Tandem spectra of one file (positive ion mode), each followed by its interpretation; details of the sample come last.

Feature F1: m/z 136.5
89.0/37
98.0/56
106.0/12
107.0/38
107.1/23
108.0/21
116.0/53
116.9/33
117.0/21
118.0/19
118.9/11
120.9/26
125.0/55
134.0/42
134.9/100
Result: Reads as inorganic or metal-containing ion. Estimated probability 0.80. It comes off at 1.5 min.

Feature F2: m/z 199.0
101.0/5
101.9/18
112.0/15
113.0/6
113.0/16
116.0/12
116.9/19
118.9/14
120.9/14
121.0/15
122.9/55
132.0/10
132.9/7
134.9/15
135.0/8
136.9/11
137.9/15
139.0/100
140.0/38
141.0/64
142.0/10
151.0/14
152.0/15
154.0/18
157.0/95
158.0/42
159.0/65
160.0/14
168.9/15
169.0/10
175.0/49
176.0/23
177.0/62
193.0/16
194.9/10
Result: Reads as inorganic or metal-containing ion. Estimated probability 0.80. It comes off at 1.6 min.

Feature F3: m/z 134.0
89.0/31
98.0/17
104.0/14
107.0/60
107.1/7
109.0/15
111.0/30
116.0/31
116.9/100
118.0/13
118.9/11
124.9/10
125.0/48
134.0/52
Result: Reads as inorganic or metal-containing ion. Estimated probability 0.80. It comes off at 1.6 min.

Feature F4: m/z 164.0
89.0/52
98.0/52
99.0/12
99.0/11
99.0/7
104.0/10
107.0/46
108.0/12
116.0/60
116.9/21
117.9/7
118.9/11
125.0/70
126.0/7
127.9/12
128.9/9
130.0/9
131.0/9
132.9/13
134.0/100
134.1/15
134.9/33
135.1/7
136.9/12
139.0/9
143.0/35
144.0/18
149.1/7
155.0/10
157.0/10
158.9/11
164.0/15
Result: Reads as inorganic or metal-containing ion. Estimated probability 0.80. It comes off at 2.1 min.

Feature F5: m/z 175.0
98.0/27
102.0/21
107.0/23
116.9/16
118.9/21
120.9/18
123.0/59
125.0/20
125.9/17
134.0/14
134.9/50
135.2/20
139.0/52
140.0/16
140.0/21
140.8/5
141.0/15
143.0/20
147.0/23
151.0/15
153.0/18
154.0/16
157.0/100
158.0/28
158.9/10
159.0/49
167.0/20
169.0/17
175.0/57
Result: Reads as inorganic or metal-containing ion. This scan alone may not settle the call. Estimated probability 0.60. It comes off at 2.2 min.

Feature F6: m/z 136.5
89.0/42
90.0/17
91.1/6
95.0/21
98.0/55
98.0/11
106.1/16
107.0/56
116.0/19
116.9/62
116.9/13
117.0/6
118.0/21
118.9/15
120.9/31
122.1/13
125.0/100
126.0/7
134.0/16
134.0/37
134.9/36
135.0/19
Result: Reads as inorganic or metal-containing ion. This scan alone may not settle the call. Estimated probability 0.76. It comes off at 2.4 min.

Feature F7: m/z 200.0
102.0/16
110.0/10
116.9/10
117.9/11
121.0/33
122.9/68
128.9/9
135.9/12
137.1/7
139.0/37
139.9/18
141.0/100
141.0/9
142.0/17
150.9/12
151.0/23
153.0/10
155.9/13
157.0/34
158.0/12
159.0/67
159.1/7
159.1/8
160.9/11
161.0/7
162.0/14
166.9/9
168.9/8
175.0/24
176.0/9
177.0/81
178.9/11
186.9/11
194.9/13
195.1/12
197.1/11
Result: Reads as inorganic or metal-containing ion. Estimated probability 0.80. It comes off at 2.7 min.

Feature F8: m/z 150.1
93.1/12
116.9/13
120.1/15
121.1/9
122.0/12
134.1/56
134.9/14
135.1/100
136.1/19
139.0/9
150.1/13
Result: Ion formula probably C10H16N+. Estimated probability 0.90. It comes off at 2.7 min.

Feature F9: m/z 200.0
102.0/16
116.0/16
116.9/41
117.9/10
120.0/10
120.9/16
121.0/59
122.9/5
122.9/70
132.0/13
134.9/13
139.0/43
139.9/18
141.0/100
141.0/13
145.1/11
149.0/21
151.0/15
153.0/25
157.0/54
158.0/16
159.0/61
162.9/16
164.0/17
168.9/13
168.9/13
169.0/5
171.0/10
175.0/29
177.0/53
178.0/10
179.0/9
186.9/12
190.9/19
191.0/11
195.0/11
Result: Reads as inorganic or metal-containing ion. Estimated probability 0.80. It comes off at 2.7 min.

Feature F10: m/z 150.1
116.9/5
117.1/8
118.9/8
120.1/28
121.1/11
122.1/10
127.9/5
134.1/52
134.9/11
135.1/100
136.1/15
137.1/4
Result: Ion formula probably C10H16N+. Estimated probability 0.90. It comes off at 3.2 min.

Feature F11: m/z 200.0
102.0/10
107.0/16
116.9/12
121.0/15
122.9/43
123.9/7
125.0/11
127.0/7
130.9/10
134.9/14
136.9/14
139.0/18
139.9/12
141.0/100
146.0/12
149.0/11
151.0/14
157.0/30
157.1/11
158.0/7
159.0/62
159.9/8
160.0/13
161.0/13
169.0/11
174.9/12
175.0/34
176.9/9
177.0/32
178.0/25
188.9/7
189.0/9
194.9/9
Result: Reads as inorganic or metal-containing ion. Estimated probability 0.80. It comes off at 4.8 min.

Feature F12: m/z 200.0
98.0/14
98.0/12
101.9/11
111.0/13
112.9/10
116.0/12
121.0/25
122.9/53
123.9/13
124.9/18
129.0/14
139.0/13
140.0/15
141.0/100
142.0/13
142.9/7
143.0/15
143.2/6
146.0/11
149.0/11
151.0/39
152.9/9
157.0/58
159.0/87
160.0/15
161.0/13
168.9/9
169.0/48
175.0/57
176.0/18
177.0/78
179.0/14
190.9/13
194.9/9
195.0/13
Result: Reads as inorganic or metal-containing ion. Estimated probability 0.80. It comes off at 4.9 min.

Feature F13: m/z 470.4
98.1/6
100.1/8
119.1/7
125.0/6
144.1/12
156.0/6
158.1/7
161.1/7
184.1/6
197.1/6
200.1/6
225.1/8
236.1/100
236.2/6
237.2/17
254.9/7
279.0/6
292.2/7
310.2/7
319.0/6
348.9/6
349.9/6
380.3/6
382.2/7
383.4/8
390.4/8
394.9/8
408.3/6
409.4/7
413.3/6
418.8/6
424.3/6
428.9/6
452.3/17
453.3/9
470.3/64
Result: Ion formula probably C26H48NO6+. This scan alone may not settle the call. Estimated probability 0.72. It comes off at 5.9 min.

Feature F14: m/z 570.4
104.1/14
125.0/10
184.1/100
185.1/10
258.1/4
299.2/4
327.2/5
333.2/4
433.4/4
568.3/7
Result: A weak lead: LPC 22:5, C30H52NO7P, [M+H]+. This scan alone may not settle the call. Estimated probability 0.69. It comes off at 6.2 min.

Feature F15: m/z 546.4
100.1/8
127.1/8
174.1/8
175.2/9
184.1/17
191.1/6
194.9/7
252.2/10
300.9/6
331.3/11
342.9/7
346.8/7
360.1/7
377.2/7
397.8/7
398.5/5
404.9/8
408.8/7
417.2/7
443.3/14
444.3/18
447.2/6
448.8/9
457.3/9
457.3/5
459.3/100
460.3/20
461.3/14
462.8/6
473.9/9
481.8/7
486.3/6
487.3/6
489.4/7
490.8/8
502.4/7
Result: Ion formula probably C30H53NNaO6+. Another ion of the same compound would help confirm this. Estimated probability 0.59. It comes off at 6.6 min.

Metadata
Species: Acropora yongei
Instrument: maXis
Run details: material: coral tissue extract; method: C18 UPLC, positive ESI, maXis Q-TOF; extract: 70% methanol
Data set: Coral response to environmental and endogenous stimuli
